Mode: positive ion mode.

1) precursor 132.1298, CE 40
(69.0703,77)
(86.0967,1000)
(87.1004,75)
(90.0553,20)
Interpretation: No confident formula. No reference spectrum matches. The spectrum may be mixed. Observed at 0.9 min.

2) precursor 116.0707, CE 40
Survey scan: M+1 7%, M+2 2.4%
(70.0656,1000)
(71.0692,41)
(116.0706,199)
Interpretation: [M+H]+ of C5H9NO2; probably Proline, O=C(O)C1CCCN1 or a near isomer. Likely class: Carboxylic acids and derivatives. (p = 0.85). Observed at 0.9 min.
Structure candidates for C5H9NO2 [M+H]+, most likely first: Proline, O=C(O)C1CCCN1: 46% | not listed: 54%
Annotated peaks: 116.0706 C5H10NO2+ precursor | 70.0656 C4H8N+

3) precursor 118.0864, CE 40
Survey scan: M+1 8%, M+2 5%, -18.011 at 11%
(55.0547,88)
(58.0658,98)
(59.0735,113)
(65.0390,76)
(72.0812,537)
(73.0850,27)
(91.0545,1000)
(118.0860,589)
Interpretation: The ion is C5H12NO2+. Observed at 0.9 min.

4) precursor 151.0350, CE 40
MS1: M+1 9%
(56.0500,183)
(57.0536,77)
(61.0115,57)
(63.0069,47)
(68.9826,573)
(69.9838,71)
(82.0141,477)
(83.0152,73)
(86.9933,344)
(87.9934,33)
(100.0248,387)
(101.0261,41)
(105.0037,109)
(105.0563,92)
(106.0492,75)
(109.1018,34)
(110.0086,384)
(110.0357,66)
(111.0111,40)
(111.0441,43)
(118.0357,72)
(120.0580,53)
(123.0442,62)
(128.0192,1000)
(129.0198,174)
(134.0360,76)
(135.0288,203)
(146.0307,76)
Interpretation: No confident formula. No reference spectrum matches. Observed at 0.9 min.

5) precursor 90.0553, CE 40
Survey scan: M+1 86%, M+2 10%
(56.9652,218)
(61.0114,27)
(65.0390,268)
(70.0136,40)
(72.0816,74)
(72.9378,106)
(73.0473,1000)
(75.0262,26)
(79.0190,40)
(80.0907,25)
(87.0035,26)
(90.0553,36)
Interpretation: Likely siloxane background ion. (p = 0.95). Observed at 0.9 min.

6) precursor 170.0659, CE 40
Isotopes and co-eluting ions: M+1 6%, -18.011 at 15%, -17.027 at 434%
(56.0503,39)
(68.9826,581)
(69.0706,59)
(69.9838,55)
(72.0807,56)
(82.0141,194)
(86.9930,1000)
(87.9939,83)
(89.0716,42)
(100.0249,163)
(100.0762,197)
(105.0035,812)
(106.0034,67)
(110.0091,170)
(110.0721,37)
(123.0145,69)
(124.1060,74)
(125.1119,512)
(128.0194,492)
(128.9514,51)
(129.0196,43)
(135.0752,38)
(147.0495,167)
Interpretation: Probably not a sample metabolite as such: magnesium adduct ion, MgC6H12NO3+. (p = 0.84). Observed at 0.9 min.

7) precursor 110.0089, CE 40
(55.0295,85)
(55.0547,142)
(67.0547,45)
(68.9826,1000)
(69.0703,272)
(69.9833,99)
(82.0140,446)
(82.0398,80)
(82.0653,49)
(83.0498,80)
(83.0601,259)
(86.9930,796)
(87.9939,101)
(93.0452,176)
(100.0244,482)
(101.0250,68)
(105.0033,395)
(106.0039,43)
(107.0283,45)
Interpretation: Probably not a sample metabolite as such: magnesium adduct ion, MgC3H4NO2+. (p = 0.88). Observed at 0.9 min.

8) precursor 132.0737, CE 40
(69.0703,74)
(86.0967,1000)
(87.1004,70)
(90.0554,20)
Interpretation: Fragments with one fitting formula: 86.0967 C5H12N+, 69.0703 C5H9+. Often a marker: 86.0967 (leucine or isoleucine immonium); isomers are possible. No confident formula. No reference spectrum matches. The spectrum may be mixed. Observed at 0.9 min.

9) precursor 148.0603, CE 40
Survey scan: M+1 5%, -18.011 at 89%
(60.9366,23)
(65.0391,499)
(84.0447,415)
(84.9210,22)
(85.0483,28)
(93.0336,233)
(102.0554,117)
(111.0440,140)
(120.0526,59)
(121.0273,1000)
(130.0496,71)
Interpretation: The ion is C5H10NO4+. Some main peaks are unassigned, so the spectrum may be mixed. Observed at 0.9 min.

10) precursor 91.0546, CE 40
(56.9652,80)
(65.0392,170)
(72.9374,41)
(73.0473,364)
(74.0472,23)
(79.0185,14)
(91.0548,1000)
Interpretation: Likely siloxane background ion. (p = 0.95) The spectrum may be mixed. Observed at 0.9 min.

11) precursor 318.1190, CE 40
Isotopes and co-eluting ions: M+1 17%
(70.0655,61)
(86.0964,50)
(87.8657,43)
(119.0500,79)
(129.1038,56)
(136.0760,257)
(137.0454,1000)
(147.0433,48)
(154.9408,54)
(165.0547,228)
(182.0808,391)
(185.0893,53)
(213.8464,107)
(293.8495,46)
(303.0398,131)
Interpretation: Ranked ion formulas (unconfirmed): C14H16N5O4+ 0.89; C14H24NO3S2+ 0.10. The first would be C14H15N5O4 as [M+H]+. Assuming C14H16N5O4+: fragments: 182.0808 C9H12NO3+, 165.0547 C9H9O3+, 147.0433 C9H7O2+, 137.0454 C5H5N4O+, 136.0760 C8H10NO+, 119.0500 C8H7O+, 70.0655 C4H8N+. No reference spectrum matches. Observed at 0.9 min.

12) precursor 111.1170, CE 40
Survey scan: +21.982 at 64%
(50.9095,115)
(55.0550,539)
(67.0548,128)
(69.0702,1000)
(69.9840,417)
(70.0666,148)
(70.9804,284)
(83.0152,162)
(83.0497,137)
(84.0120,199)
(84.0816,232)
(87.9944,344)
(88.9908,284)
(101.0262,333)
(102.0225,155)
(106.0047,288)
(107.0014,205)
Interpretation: Losses from the precursor: C3H6 to 69.0702, C4H8 to 55.0550. Fragments with one fitting formula: 69.0702 C5H9+, 67.0548 C5H7+. No confident formula. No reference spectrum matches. Observed at 0.9 min.

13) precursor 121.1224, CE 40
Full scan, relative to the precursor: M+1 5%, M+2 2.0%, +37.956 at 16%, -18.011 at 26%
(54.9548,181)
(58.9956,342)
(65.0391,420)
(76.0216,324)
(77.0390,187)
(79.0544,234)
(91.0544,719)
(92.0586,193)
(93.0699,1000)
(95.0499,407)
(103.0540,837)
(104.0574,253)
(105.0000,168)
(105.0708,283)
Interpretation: No confident formula. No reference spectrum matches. Observed at 0.9 min.

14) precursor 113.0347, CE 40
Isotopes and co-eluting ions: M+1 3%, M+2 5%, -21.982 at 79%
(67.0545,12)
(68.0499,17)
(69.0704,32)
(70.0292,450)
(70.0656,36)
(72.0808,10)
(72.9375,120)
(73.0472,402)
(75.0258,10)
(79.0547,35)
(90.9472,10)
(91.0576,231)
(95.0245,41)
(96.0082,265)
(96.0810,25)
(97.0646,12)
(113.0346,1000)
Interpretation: [M+H]+ of C4H4N2O2, probably Uracil, O=c1cc[nH]c(=O)[nH]1. Observed at 0.9 min.

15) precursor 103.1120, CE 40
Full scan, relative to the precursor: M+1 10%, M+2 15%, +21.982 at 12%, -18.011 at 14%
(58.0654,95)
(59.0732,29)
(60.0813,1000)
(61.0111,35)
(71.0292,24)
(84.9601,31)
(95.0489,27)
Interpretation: Fragments with one fitting formula: 60.0813 C3H10N+, 58.0654 C3H8N+. No confident formula. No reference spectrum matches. Observed at 0.9 min.

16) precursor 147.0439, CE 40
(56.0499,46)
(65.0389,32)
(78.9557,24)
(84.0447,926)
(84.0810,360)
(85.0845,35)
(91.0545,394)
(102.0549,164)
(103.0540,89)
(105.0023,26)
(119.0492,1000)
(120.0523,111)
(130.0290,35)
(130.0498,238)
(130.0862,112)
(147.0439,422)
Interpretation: Losses from the precursor: CO to 119.0492. Fragments with one fitting formula: 103.0540 C8H7+, 91.0545 C7H7+, 84.0810 C5H10N+, 84.0447 C4H6NO+. Often a marker: 91.0545 (benzyl or tropylium), 84.0810 (lysine or pipecolate immonium), 84.0447 (glutamate or glutamine fragment); isomers are possible. No confident formula. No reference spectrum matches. The spectrum may be mixed. Observed at 0.9 min.

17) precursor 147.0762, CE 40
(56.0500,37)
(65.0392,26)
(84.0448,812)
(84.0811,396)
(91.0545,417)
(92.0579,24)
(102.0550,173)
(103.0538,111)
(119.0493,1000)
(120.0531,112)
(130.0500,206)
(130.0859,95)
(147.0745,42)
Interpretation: The ion is C5H11N2O3+. The spectrum may be mixed. Observed at 0.9 min.

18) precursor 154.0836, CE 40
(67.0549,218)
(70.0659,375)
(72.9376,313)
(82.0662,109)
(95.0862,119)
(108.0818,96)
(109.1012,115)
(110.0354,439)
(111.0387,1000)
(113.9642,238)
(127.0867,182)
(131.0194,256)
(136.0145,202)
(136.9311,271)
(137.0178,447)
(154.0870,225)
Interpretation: The ion is C6H13NNaO2+. This ion alone may not settle the call. The spectrum may be mixed. Observed at 0.9 min.

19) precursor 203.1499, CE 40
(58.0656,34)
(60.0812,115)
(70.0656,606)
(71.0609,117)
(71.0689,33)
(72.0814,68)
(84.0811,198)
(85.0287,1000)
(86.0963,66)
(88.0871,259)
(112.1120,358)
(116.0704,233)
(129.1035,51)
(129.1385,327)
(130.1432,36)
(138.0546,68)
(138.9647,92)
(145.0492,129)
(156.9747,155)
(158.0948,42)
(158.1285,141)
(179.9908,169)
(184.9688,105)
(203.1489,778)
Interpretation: Losses from the precursor: CH3NO to 158.1285. Ranked ion formulas (unconfirmed): C8H19N4O2+ 0.70. The first would be C8H18N4O2 as [M+H]+. Assuming C8H19N4O2+: assigned ions: 158.1285 C7H16N3O+, 129.1385 C7H17N2+, 116.0704 C5H10NO2+, 112.1120 C7H14N+, 88.0871 C3H10N3+, 86.0963 C5H12N+, 85.0287 C4H5O2+, 84.0811 C5H10N+, 72.0814 C4H10N+, 71.0609 C3H7N2+, 70.0656 C4H8N+, 60.0812 C3H10N+. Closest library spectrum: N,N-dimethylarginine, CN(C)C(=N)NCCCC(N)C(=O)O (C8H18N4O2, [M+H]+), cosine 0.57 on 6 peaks; too weak to name it. Observed at 0.9 min.

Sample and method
Organism: Homo sapiens
MS platform: Thermo Q Exactive HF-X Orbitrap
Study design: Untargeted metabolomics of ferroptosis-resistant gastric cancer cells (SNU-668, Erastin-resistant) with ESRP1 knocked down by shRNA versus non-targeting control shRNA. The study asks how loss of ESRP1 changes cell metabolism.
Strain: SNU-668 Erastin-resistant
Genotype: non-targeting control shRNA
Method: positive ion mode
Material: gastric cancer cells
Sample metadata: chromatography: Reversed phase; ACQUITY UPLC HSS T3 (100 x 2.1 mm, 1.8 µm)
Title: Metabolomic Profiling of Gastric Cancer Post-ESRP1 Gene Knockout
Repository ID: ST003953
